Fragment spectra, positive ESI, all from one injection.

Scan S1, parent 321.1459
**VS >50%** 321.1460 [C16H21N2O5+ precursor]
**S 15-50%** 303.1346 [C16H19N2O4+ loss of H2O]
**M 4-15%** 245.1294 [C14H17N2O2+ loss of C2H4O3] / 289.1187 [C15H17N2O4+ loss of CH4O]
**W <4%** 124.0764 [C7H10NO+ loss of C9H11NO4] / 229.1001 / 259.1455 [C15H19N2O2+ loss of CH2O3] / 261.1264 [C14H17N2O3+ loss of C2H4O2] / 271.1086 [C15H15N2O3+ loss of CH6O2] / 276.1302 / 276.1600 / 277.1557 [C15H21N2O3+ loss of CO2] / 303.0983 / 304.1161
Result: C16H21N2O5+; most likely C16H20N2O5 as [M+H]+. No structure assigned. Confidence 0.70. tR 3.6 min.

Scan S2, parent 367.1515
**VS >50%** 367.1509 [C17H23N2O7+ precursor]
**S 15-50%** 270.1706 / 317.1145 [C16H17N2O5+ loss of CH6O2] / 335.1248 [C16H19N2O6+ loss of CH4O] / 349.1395 [C17H21N2O6+ loss of H2O] / 350.1211
**M 4-15%** 86.0975 [C5H12N+] / 120.0816 [C8H10N+] / 196.1343 [C11H18NO2+ loss of C6H5NO5] / 290.1038 [C15H16NO5+ loss of C2H7NO2] / 307.1304 [C15H19N2O5+ loss of C2H4O2] / 321.1440 [C16H21N2O5+ loss of CH2O2] / 322.1317 [C16H20NO6+ loss of CH3NO] / 331.1287 [C17H19N2O5+ loss of 2 H2O]
Result: Tentative composition C17H23N2O7+. This scan alone may not settle the call. Confidence 0.83. tR 3.6 min.

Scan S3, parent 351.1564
**VS >50%** 351.1571 [C17H23N2O6+ precursor]
**S 15-50%** 319.1295 [C16H19N2O5+ loss of CH4O] / 333.1456 [C17H21N2O5+ loss of H2O]
**M 4-15%** 120.0814 [C8H10N+] / 202.0870 [C12H12NO2+ loss of C5H11NO4] / 222.1499 [C13H20NO2+ loss of C4H3NO4] / 274.1076 [C15H16NO4+ loss of C2H7NO2] / 288.1247 [C16H18NO4+ loss of CH5NO2] / 291.1355 [C15H19N2O4+ loss of C2H4O2] / 301.1202 [C16H17N2O4+ loss of CH6O2] / 305.1146 [C15H17N2O5+ loss of C2H6O] / 305.1506 [C16H21N2O4+ loss of CH2O2] / 333.1064 / 334.1296 [C17H20NO6+ loss of NH3]
Result: C17H23N2O6+; most likely C17H22N2O6 as [M+H]+. No structure assigned. Confidence 0.83. tR 3.7 min.
Possible structures for C17H22N2O6 [M+H]+ (probability): NC1C2C(CC(=O)O)OCC=C3CN4CCC1(C(=O)C(=O)O)C4CC32, p=0.19; not listed, p=0.81

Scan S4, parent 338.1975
**VS >50%** 338.1971 [C18H28NO5+ precursor]
**S 15-50%** 136.0762 [C8H10NO+] / 179.0708 [C10H11O3+ loss of C8H17NO2] / 196.0975 [C10H14NO3+ loss of C8H14O2]
**M 4-15%** 84.0454 [C4H6NO+] / 137.0601 [C8H9O2+] / 144.0659 [C6H10NO3+ loss of C12H18O2] / 147.0447 [C9H7O2+ loss of C9H21NO3] / 307.1299 / 319.1298 / 320.1147 / 321.1086 / 321.1460 / 322.1359
Result: C18H28NO5+; most likely C18H27NO5 as [M+H]+. No structure assigned. Confidence 0.86. tR 3.7 min.

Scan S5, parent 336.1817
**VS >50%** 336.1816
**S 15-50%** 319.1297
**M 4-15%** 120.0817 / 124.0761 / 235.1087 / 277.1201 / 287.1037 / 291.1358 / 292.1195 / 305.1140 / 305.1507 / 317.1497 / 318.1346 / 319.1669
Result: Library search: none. No formula scored well. Fragments with one fitting formula: 120.0817 C8H10N+. Commonly read as 120.0817 (phenylalanine immonium), though other structures fit. tR 3.7 min.

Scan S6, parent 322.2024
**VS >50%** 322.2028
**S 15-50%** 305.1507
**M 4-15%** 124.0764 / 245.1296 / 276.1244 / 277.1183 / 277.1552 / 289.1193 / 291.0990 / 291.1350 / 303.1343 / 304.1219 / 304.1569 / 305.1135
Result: Tentative composition C18H28NO4+. tR 3.7 min.

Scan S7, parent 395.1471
**VS >50%** 377.1334 / 378.1145 / 395.1448 [C19H19N6O4+ precursor]
**S 15-50%** 70.0662 [C4H8N+] / 84.0454 [C4H6NO+] / 120.0814 [C8H10N+] / 317.1140 / 331.1251 / 349.1395 / 350.1262 [C18H16N5O3+ loss of CH3NO] / 360.1100 [C19H14N5O3+ loss of H2O + NH3] / 363.1195 [C18H15N6O3+ loss of CH4O] / 377.1789 / 378.1622
Result: Tentative composition C19H19N6O4+. This scan alone may not settle the call. Confidence 0.72. tR 3.7 min.

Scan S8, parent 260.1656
**VS >50%** 260.1650 [C16H22NO2+ precursor]
**M 4-15%** 114.0920 [C6H12NO+ loss of C10H10O] / 146.1180 [C7H16NO2+ loss of C9H6] / 242.1757 / 243.1144
**W <4%** 69.0710 [C5H9+ loss of C11H13NO2] / 84.0816 [C5H10N+ loss of C11H12O2] / 86.0973 [C5H12N+ loss of C11H10O2] / 112.1126 [C7H14N+ loss of C9H8O2] / 129.0913 [C7H13O2+ loss of C9H9N] / 130.0870 [C6H12NO2+ loss of C10H10] / 156.1392 [C9H18NO+ loss of C7H4O] / 215.1071 [C14H15O2+ loss of C2H7N] / 243.1775
Result: Tentative composition C16H22NO2+. This scan alone may not settle the call. Confidence 0.88. tR 3.7 min.

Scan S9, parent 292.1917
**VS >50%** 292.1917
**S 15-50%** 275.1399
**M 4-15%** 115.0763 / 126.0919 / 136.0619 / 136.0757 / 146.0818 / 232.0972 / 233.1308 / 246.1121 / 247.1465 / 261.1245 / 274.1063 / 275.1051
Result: Composition C17H26NO3+; not identified further. Another ion of the same compound would help confirm this. tR 3.7 min.

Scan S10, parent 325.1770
**VS >50%** 325.1783 [C16H25N2O5+ precursor]
**M 4-15%** 88.0403 [C3H6NO2+] / 251.1400 [C13H19N2O3+ loss of C3H6O2] / 262.1088 [C14H16NO4+ loss of C2H9NO] / 265.1185 [C13H17N2O4+ loss of C3H8O] / 266.1391 [C14H20NO4+ loss of C2H5NO] / 279.1351 [C14H19N2O4+ loss of C2H6O] / 280.1558 [C15H22NO4+ loss of CH3NO] / 293.1149 / 293.1513 [C15H21N2O4+ loss of CH4O] / 307.1302 / 307.1673 [C16H23N2O4+ loss of H2O] / 308.1145 / 310.1535 [C15H22N2O5+•]
Result: Tentative composition C16H25N2O5+. Another ion of the same compound would help confirm this. Confidence 0.80. tR 3.7 min.

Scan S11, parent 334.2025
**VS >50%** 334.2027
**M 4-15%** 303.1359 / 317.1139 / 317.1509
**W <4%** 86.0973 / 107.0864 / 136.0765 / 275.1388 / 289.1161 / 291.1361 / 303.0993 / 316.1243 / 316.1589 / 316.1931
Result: Tentative composition C19H28NO4+. This scan alone may not settle the call. tR 3.7 min.

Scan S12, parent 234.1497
**VS >50%** 234.1495 [C14H20NO2+ precursor]
**M 4-15%** 216.1024 / 217.1346
**W <4%** 104.0714 [C4H10NO2+ loss of C10H10] / 124.0762 [C7H10NO+ loss of C7H10O] / 174.0914 [C11H12NO+ loss of C3H8O] / 174.1284 [C12H16N+ loss of C2H4O2] / 188.1067 [C12H14NO+ loss of C2H6O] / 188.1440 [C13H18N+ loss of CH2O2] / 189.0893 / 202.1233 [C13H16NO+ loss of CH4O] / 216.1386 [C14H18NO+ loss of H2O] / 216.1749 / 217.0986
Result: Tentative composition C14H20NO2+. Confidence 0.88. tR 3.7 min.

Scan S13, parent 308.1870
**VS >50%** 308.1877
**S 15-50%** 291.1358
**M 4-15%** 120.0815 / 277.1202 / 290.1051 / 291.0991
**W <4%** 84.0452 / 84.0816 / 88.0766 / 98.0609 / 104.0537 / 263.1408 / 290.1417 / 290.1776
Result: Tentative composition C17H26NO4+. This scan alone may not settle the call. tR 3.7 min.

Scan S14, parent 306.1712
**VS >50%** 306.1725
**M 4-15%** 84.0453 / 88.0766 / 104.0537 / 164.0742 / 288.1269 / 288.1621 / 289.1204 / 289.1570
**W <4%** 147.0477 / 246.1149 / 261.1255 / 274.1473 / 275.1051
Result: Tentative composition C17H24NO4+. This scan alone may not settle the call. tR 3.7 min.

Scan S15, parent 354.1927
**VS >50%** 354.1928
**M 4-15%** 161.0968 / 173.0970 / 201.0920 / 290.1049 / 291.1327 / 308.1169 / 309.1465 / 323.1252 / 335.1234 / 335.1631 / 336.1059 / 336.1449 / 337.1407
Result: Tentative composition C18H28NO6+. The call may need more than this one scan. tR 3.7 min.

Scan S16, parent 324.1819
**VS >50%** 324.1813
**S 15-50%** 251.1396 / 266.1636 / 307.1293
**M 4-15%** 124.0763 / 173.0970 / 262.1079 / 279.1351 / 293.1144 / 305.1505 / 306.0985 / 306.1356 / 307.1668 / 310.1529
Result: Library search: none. No formula scored well. tR 3.7 min.

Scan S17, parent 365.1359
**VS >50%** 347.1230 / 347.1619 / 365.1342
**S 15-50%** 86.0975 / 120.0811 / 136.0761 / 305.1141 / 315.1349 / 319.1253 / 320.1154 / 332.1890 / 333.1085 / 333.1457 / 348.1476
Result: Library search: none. No formula scored well. Mass differences fit CH4O to 333.1085, CH3NO to 320.1154, C2H4O2 to 305.1141. Fragments with one fitting formula: 120.0811 C8H10N+, 86.0975 C5H12N+. Commonly read as 120.0811 (phenylalanine immonium), 86.0975 (leucine or isoleucine immonium), though other structures fit. tR 3.7 min.

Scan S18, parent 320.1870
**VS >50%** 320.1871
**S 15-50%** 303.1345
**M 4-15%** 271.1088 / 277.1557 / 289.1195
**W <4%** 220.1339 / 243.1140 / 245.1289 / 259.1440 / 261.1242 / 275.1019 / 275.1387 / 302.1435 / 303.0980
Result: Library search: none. No formula scored well. tR 3.7 min.

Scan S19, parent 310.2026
**VS >50%** 310.2024 [C17H28NO4+ precursor]
**S 15-50%** 88.0403 [C3H6NO2+]
**M 4-15%** 99.0449 [C5H7O2+] / 138.0918 [C8H12NO+ loss of C9H16O3] / 154.0502 [C7H8NO3+ loss of C10H20O] / 160.0760 [C10H10NO+ loss of C7H18O3] / 192.1024 [C11H14NO2+ loss of C6H14O2] / 246.1137 / 250.1448 [C14H20NO3+ loss of C3H8O] / 274.1086 / 291.1353 / 292.1196 / 293.1142 / 293.1510
Result: C17H28NO4+; most likely C17H27NO4 as [M+H]+. No structure assigned. Confidence 0.84. tR 3.7 min.

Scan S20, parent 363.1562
**VS >50%** 363.1570 [C18H23N2O6+ precursor]
**S 15-50%** 331.1288 [C17H19N2O5+ loss of CH4O] / 345.1452 [C18H21N2O5+ loss of H2O]
**M 4-15%** 70.0662 [C4H8N+] / 86.0973 [C5H12N+] / 98.0609 [C5H8NO+] / 124.0764 [C7H10NO+] / 126.0558 [C6H8NO2+] / 303.1353 [C16H19N2O4+ loss of C2H4O2] / 317.1503 [C17H21N2O4+ loss of CH2O2] / 318.1366 [C17H20NO5+ loss of CH3NO] / 332.1880 / 345.1064 / 346.1358
Result: Tentative composition C18H23N2O6+. This scan alone may not settle the call. Confidence 0.82. tR 3.7 min.

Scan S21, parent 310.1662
**VS >50%** 310.1670 [C16H24NO5+ precursor]
**S 15-50%** 88.0402 [C3H6NO2+] / 250.1447 [C14H20NO3+ loss of C2H4O2]
**M 4-15%** 99.0450 [C5H7O2+] / 149.0967 [C10H13O+ loss of C6H11NO4] / 160.0762 [C10H10NO+ loss of C6H14O4] / 192.1022 [C11H14NO2+ loss of C5H10O3] / 264.1259 [C14H18NO4+ loss of C2H6O] / 274.1099 / 291.1357 / 292.0834 / 292.1203 / 293.1146 / 293.1510
Result: Tentative composition C16H24NO5+. Confidence 0.52. tR 3.8 min.

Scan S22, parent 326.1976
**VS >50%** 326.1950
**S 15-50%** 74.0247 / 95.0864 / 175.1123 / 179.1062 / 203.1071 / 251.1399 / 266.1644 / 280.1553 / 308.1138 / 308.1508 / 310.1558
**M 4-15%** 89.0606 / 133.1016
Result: Tentative composition C17H28NO5+. This scan alone may not settle the call. tR 3.8 min.

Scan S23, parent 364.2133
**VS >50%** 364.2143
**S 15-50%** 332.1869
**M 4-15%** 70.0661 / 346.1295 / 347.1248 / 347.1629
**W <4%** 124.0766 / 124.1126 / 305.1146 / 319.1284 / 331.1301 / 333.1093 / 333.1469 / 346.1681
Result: Tentative composition C20H30NO5+. This scan alone may not settle the call. tR 3.8 min.

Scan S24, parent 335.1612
**VS >50%** 335.1622 [C17H23N2O5+ precursor]
**S 15-50%** 317.1511 [C17H21N2O4+ loss of H2O]
**M 4-15%** 70.0661 [C4H8N+] / 275.1039 [C14H15N2O4+ loss of C3H8O] / 289.1155 / 290.1046 [C15H16NO5+ loss of C2H7N] / 290.1413 [C16H20NO4+ loss of CH3NO] / 291.1351 [C15H19N2O4+ loss of C2H4O] / 303.0977 / 303.1351 [C16H19N2O4+ loss of CH4O] / 304.1251 / 317.1133 / 318.0984 / 318.1364 [C17H20NO5+ loss of NH3]
Result: Tentative composition C17H23N2O5+. Confidence 0.75. tR 3.8 min.

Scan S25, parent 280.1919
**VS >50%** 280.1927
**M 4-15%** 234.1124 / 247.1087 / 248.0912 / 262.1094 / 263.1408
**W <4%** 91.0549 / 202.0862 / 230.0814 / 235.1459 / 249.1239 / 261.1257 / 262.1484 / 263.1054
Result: Tentative composition C16H26NO3+. This scan alone may not settle the call. tR 3.8 min.

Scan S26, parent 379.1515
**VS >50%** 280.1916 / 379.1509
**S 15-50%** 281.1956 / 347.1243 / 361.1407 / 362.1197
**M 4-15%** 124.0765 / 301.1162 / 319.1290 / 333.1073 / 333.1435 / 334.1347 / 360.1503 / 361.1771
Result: Tentative composition C18H23N2O7+. This scan alone may not settle the call. tR 3.8 min.

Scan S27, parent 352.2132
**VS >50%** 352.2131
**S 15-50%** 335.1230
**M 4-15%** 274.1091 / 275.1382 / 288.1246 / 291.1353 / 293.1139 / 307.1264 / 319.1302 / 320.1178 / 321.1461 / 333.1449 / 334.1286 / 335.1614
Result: Tentative composition C19H30NO5+. The call may need more than this one scan. tR 3.8 min.

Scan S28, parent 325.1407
**VS >50%** 203.1069 [C13H15O2+ loss of C2H6N2O4] / 251.1397 [C13H19N2O3+ loss of C2H2O3] / 266.1634 / 310.1534 / 325.1405 [C15H21N2O6+ precursor]
**S 15-50%** 74.0247 [C2H4NO2+] / 124.1126 [C8H14N+] / 175.1123 [C12H15O+ loss of C3H6N2O5] / 179.1202 / 293.1138 [C14H17N2O5+ loss of CH4O] / 307.1295 [C15H19N2O5+ loss of H2O] / 307.1663 / 308.1141 [C15H18NO6+ loss of NH3] / 308.1504
Result: Tentative composition C15H21N2O6+. Confidence 0.84. tR 3.8 min.

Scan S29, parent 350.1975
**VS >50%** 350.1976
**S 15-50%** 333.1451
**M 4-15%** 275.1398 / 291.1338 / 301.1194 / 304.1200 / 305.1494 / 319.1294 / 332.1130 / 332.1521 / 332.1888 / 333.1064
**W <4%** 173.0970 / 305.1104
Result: Tentative composition C19H28NO5+. This scan alone may not settle the call. tR 3.9 min.

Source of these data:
Listed for the study as a whole: Synechococcus, environmental samples
MS platform: Q Exactive
Method: Pos mode, MS2
Project: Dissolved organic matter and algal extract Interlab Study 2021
